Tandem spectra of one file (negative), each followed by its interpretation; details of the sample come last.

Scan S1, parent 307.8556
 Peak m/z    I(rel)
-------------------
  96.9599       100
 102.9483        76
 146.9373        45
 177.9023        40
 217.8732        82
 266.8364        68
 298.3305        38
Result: Likely inorganic or metal-containing ion. Confidence 0.65.

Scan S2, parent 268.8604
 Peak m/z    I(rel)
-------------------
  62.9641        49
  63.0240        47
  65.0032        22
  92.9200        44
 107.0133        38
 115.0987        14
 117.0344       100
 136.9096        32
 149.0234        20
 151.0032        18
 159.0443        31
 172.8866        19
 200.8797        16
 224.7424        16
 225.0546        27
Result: By mass alone: 63.0240 C5H3-.

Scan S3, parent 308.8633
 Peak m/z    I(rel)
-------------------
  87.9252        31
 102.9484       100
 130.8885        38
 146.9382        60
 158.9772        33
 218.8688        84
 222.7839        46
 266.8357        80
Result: Likely inorganic or metal-containing ion. Confidence 0.65.

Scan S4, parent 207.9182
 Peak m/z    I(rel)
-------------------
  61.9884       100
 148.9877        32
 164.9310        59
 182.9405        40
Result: Likely inorganic or metal-containing ion. Confidence 0.65.

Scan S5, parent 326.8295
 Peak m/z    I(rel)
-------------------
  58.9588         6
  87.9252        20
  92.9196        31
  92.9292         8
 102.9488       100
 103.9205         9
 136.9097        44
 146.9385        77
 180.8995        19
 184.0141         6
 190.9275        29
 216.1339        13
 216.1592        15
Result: Likely inorganic or metal-containing ion. Confidence 0.80.

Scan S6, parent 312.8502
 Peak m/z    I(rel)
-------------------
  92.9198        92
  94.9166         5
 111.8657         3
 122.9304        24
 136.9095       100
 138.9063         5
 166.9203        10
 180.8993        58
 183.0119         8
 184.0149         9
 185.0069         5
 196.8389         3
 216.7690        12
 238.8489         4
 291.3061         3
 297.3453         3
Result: Likely inorganic or metal-containing ion. Confidence 0.65.

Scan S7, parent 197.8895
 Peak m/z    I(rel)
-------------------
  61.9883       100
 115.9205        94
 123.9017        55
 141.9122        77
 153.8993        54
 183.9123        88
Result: Likely inorganic or metal-containing ion. Confidence 0.65.

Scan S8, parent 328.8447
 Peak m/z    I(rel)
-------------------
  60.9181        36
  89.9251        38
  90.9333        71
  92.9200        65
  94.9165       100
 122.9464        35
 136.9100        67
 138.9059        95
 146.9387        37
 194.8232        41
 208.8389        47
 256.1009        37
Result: Likely inorganic or metal-containing ion. Confidence 0.65.

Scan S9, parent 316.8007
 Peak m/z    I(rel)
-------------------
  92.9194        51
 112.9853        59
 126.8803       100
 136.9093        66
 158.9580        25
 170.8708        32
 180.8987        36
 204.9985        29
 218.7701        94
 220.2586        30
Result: Likely inorganic or metal-containing ion. Confidence 0.80.

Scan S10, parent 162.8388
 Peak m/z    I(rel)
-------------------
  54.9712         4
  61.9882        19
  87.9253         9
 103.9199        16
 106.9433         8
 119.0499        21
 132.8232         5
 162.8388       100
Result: Likely inorganic or metal-containing ion. Confidence 0.65.

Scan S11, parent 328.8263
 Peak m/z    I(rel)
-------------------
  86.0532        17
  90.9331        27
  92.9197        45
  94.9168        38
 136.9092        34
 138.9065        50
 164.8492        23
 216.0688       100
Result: Likely inorganic or metal-containing ion. Confidence 0.65.

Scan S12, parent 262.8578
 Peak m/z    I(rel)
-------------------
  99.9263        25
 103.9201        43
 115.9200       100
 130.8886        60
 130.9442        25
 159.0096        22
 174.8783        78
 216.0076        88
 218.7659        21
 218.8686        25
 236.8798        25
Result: Likely inorganic or metal-containing ion. Confidence 0.65.

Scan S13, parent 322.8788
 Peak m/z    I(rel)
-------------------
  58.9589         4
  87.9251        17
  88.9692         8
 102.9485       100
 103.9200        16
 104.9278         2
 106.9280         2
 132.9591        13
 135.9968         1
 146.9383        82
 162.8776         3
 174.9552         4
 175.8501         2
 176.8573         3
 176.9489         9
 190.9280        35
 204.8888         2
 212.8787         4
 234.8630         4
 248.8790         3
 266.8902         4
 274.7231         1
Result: Likely inorganic or metal-containing ion. Confidence 0.80.

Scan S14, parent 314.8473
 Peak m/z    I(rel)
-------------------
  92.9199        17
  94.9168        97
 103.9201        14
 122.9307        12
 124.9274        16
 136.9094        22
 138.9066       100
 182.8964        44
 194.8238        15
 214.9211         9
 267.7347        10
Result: Likely inorganic or metal-containing ion. Confidence 0.65.

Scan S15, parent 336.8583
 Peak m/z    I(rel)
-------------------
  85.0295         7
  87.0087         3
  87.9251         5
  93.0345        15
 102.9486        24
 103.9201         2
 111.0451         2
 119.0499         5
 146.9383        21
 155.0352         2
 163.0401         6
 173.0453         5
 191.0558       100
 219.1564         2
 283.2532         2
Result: By mass alone: 93.0345 C6H5O-, 85.0295 C4H5O2-.
